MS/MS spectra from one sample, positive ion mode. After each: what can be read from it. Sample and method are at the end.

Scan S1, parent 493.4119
455.346 5
451.315 4
429.314 4
284.180 8
283.176 22 C12H27O7+
239.151 14 C10H23O6+
195.124 7 C8H19O5+
177.116 11
134.094 4
133.086 100
117.093 8
111.121 4
97.099 18 C7H13+
89.059 55
Call: Tentatively CCCCCCCCCCCCCCCOCCOCCOCCOCCOCCOCCO or a related isomer (C27H56O7, [M+H]+). Likely class: Organooxygen compounds. (p = 0.50). RT = 7.3 min.
Ranked candidates for C27H56O7 [M+H]+: CCCCCCCCCCCCCCCOCCOCCOCCOCCOCCOCCO, p=0.50; something else, p=0.50

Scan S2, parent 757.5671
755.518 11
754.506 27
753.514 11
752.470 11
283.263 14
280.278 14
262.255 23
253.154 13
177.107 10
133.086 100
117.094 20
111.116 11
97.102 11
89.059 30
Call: By mass alone: 111.116 C8H15+, 97.102 C7H13+, 89.059 C4H9O2+. No confident formula. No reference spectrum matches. RT = 7.1 min

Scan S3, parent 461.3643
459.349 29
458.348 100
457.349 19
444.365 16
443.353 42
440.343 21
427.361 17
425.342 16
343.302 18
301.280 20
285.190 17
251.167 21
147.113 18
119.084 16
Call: Tentative composition C29H49O4+. Some main peaks are unassigned, so the spectrum may be mixed. RT = 7.0 min

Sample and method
Organism listed for the study: Actinomyces
Acquired on: micrOTOF-Q II
Treatment: co-culture of two strains
Title: Marine Actinos including LomC and Lym standards
Keywords: marine actinomycetes, antibiotics, microbial coculture
Repository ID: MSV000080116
